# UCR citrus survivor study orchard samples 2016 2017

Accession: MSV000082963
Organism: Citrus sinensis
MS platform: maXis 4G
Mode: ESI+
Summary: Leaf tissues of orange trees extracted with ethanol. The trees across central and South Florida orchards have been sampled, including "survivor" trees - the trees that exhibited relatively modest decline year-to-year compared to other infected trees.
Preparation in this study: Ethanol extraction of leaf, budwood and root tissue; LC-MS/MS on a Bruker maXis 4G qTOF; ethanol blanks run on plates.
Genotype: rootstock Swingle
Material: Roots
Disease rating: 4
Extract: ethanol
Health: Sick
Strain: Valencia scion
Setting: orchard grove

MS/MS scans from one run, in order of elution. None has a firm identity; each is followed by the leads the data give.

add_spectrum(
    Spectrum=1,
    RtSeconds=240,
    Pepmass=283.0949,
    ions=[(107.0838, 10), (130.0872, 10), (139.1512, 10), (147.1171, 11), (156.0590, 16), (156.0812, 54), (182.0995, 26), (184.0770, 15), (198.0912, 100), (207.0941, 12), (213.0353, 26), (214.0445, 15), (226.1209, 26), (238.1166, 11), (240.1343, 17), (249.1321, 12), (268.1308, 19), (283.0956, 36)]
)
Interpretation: Best ion formula, uncertain: C15H16NaO4+. Another ion of the same compound would help confirm this. Much of the strong signal is not assigned to this ion.

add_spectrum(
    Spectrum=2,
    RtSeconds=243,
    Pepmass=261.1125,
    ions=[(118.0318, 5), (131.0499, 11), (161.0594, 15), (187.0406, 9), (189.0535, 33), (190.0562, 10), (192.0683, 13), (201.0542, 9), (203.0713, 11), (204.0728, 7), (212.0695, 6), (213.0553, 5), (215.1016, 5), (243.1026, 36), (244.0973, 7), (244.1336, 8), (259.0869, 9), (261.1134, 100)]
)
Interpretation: Likely formula C15H16O4 ([M+H]+, ion C15H17O4+).

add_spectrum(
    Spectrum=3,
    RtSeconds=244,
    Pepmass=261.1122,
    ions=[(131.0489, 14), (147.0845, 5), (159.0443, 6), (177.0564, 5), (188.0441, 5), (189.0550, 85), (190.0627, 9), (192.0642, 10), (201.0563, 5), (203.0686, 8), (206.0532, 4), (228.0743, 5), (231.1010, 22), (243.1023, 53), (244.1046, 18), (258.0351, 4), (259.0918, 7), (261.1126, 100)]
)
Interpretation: Likely formula C15H16O4 ([M+H]+, ion C15H17O4+). Likely class: Coumarins and derivatives.
Fragment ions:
131.0489 C9H7O+
159.0443 C10H7O2+
189.0550 C11H9O3+ (C4H8O lost)
190.0627 C11H10O3+•
231.1010 C14H15O3+ (CH2O lost)
243.1023 C15H15O3+ (H2O lost)
261.1126 precursor

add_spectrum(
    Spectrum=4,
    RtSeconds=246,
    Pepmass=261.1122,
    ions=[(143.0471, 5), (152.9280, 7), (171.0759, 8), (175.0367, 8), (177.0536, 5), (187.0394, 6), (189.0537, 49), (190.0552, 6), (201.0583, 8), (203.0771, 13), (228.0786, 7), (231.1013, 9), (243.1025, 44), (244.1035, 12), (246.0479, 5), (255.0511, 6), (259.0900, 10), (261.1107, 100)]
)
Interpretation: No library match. No formula scored well. Mass differences fit H2O to 243.1025, CH2O to 231.1013.

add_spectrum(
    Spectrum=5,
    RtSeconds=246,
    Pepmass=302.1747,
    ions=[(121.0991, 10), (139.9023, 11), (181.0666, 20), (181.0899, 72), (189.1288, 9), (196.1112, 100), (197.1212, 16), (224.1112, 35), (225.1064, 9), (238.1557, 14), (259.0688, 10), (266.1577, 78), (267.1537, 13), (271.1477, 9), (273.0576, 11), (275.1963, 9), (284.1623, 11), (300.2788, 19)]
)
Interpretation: Best ion formula, uncertain: C18H24NO3+. This scan alone may not settle the call.

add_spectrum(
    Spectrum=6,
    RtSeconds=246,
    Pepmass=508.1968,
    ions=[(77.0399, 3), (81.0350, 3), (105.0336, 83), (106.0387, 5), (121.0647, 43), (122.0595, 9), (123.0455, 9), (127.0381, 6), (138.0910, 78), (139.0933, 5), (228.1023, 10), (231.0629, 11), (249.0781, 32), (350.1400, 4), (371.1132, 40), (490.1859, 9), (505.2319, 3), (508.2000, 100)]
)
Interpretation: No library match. No formula scored well. Mass differences fit H2O to 490.1859. Fragments with one fitting formula: 121.0647 C8H9O+.

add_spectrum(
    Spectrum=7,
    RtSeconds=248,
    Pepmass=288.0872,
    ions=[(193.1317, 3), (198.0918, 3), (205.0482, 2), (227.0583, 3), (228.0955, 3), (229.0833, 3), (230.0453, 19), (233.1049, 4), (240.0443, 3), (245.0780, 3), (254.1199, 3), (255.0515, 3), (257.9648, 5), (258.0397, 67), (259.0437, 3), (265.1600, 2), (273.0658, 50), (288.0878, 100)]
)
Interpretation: Likely formula C15H13NO5 ([M+H]+, ion C15H14NO5+). This scan alone may not settle the call.
Candidates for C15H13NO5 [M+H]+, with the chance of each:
Citrusinine II, COc1c(O)cc(O)c2c(=O)c3cccc(O)c3n(C)c12: 0.11
Grandisine III, COc1c(O)ccc2c(=O)c3c(O)cc(O)cc3n(C)c12: 0.03
methyl 4,9-dimethoxyfuro[3,2-g]quinoline-2-carboxylate, COC(=O)c1cc2c(OC)c3cccnc3c(OC)c2o1: 0.03
other: 0.83
Fragment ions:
198.0918 C13H12NO+ (C2H2O4 lost)
230.0453 C12H8NO4+ (C3H6O lost)
258.0397 C13H8NO5+ (C2H6 lost)
288.0878 precursor

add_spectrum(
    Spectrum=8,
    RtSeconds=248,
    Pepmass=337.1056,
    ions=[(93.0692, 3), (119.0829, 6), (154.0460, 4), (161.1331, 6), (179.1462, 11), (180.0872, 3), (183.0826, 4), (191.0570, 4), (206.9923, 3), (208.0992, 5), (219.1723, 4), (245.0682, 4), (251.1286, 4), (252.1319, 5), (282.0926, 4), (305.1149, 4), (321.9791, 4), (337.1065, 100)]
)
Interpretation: Best ion formula, uncertain: C18H18NaO5+. Another ion of the same compound would help confirm this.

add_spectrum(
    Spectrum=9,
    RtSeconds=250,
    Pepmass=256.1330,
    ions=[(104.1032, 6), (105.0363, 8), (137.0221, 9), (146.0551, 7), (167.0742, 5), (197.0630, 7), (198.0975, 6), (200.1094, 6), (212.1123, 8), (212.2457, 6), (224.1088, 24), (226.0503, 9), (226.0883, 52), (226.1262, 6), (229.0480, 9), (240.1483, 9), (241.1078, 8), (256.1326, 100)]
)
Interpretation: Best ion formula, uncertain: C16H18NO2+. This scan alone may not settle the call.

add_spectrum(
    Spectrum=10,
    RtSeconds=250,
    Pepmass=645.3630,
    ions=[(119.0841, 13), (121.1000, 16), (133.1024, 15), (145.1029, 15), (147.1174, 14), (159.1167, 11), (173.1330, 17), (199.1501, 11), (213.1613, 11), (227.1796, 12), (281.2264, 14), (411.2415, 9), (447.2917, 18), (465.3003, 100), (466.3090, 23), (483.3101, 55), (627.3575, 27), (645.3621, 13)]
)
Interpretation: Best ion formula, uncertain: C36H53O10+.
Fragment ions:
147.1174 C11H15+
159.1167 C12H15+
173.1330 C13H17+
227.1796 C17H23+
281.2264 C21H29+
465.3003 C30H41O4+
466.3090 C30H42O4+•
483.3101 C30H43O5+
645.3621 precursor

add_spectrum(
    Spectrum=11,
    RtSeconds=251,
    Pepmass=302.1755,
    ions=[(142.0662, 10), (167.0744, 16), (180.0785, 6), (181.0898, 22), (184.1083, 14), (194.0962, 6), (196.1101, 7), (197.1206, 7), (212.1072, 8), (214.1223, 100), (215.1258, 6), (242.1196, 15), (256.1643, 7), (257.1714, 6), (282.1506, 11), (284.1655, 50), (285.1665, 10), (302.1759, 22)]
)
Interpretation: Best ion formula, uncertain: C18H24NO3+. This scan alone may not settle the call.
Fragment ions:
142.0662 C10H8N+
181.0898 C13H11N+•
212.1072 C14H14NO+ (C4H10O2 lost)
214.1223 C14H16NO+ (C4H8O2 lost)
284.1655 C18H22NO2+ (H2O lost)
302.1759 precursor

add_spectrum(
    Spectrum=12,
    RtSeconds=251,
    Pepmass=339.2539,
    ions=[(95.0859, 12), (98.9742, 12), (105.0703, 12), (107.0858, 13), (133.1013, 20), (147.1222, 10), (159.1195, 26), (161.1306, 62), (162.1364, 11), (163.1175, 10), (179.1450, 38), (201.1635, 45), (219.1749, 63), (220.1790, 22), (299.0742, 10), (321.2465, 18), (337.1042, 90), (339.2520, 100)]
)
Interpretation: Composition C20H35O4+; not identified further. This scan alone may not settle the call. Much of the strong signal is not assigned to this ion.

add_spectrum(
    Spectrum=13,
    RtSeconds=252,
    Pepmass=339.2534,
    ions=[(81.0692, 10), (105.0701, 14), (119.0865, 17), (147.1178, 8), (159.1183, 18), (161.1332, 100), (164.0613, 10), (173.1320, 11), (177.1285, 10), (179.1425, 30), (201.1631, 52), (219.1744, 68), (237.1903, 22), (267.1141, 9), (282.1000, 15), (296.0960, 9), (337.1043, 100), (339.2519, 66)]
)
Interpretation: Composition C20H35O4+; not identified further.
Fragment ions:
81.0692 C6H9+
105.0701 C8H9+
119.0865 C9H11+
147.1178 C11H15+
161.1332 C12H17+
173.1320 C13H17+
177.1285 C12H17O+
179.1425 C12H19O+
219.1744 C15H23O+
339.2519 precursor

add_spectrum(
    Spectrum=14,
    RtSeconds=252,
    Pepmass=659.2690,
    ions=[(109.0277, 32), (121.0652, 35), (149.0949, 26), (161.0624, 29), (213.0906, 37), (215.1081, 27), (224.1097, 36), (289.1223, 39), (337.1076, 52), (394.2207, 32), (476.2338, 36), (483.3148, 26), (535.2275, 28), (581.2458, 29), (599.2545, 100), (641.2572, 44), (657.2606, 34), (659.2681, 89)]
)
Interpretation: Best ion formula, uncertain: C32H44NaO13+. Another ion of the same compound would help confirm this.

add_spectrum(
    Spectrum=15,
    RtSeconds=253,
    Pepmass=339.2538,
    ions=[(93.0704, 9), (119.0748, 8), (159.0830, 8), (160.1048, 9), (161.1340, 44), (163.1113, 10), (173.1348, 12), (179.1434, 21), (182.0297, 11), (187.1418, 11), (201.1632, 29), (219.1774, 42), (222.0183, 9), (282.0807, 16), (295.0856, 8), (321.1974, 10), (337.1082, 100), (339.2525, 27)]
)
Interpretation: Composition C20H35O4+; not identified further. This scan alone may not settle the call. Much of the strong signal is not assigned to this ion.

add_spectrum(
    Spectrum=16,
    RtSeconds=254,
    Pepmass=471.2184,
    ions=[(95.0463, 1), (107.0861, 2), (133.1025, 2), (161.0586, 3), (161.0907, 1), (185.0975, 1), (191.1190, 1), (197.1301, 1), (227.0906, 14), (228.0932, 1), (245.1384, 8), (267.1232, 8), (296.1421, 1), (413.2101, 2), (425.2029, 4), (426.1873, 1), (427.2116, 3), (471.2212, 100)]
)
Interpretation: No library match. No formula scored well. Fragments with one fitting formula: 107.0861 C8H11+.

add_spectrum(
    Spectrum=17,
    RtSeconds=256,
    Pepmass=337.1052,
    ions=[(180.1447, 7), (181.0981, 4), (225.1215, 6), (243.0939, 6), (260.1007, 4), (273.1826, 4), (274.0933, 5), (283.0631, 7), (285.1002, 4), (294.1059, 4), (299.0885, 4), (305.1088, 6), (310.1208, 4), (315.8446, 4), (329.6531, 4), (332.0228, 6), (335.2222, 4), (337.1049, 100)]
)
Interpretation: Best ion formula, uncertain: C18H18NaO5+. Another ion of the same compound would help confirm this.

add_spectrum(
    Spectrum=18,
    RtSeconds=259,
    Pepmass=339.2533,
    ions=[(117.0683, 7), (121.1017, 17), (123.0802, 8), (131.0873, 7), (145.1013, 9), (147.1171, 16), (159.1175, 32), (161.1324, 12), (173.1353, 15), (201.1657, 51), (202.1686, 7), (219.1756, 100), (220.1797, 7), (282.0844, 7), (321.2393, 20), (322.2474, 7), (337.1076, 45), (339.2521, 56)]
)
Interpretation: Composition C20H35O4+; not identified further. This scan alone may not settle the call.
Fragment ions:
121.1017 C9H13+
123.0802 C8H11O+
145.1013 C11H13+
147.1171 C11H15+
159.1175 C12H15+
161.1324 C12H17+
219.1756 C15H23O+
339.2521 precursor

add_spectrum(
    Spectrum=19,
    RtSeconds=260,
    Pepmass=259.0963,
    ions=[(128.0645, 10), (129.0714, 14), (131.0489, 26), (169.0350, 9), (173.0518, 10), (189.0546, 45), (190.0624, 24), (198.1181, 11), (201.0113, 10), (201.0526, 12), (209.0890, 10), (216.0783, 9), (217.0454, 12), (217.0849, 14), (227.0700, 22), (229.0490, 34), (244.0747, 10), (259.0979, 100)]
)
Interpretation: Best ion formula, uncertain: C15H15O4+.
Candidates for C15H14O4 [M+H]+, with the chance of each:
5-Methoxyseselin, COc1cc2c(c3oc(=O)ccc13)C=CC(C)(C)O2: 0.10
other: 0.90
Fragment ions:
131.0489 C9H7O+
189.0546 C11H9O3+ (C4H6O lost)
190.0624 C11H10O3+•
216.0783 C13H12O3+•
227.0700 C14H11O3+ (CH4O lost)
229.0490 C13H9O4+ (C2H6 lost)
259.0979 precursor

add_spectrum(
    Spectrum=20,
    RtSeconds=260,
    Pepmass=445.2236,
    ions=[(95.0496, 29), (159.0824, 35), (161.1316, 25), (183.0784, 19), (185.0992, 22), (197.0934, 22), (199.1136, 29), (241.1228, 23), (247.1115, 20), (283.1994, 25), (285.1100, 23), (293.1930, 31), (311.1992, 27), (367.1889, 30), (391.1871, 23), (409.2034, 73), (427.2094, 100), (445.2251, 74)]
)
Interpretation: Composition C25H33O7+; not identified further. This scan alone may not settle the call.

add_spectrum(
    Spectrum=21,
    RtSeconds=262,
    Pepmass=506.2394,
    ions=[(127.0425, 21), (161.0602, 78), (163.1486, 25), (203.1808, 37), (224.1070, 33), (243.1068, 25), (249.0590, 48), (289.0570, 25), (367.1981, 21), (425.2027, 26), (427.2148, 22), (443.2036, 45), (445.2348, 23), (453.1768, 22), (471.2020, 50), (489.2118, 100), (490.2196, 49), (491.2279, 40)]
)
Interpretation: Best ion formula, uncertain: C26H36NO9+.

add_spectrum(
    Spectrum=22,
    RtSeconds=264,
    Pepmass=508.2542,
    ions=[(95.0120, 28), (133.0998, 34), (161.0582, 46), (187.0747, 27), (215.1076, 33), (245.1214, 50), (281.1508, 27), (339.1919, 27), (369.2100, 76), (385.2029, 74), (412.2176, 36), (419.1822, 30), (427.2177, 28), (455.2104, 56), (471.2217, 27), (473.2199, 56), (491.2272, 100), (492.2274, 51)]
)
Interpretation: Best ion formula, uncertain: C26H38NO9+.

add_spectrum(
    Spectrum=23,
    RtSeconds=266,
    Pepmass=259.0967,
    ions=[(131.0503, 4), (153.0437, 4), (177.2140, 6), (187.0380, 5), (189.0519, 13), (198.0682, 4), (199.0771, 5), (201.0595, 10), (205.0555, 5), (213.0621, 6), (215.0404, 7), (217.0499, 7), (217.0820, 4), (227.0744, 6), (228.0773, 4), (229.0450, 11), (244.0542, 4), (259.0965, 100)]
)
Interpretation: Composition C15H15O4+; not identified further.

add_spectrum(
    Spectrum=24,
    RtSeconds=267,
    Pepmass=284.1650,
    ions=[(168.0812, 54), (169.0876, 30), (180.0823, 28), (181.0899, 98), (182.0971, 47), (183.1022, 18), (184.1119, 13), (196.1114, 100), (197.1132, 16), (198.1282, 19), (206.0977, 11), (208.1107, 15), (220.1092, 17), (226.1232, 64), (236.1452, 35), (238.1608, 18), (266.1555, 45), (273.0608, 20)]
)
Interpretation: Composition C18H22NO2+; not identified further. This scan alone may not settle the call.

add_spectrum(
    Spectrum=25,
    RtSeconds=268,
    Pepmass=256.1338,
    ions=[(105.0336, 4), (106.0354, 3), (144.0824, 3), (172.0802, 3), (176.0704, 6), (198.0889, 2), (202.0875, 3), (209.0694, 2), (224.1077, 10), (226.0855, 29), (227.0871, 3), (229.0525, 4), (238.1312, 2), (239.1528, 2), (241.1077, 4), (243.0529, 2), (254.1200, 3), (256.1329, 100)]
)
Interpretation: Composition C16H18NO2+; not identified further. This scan alone may not settle the call.
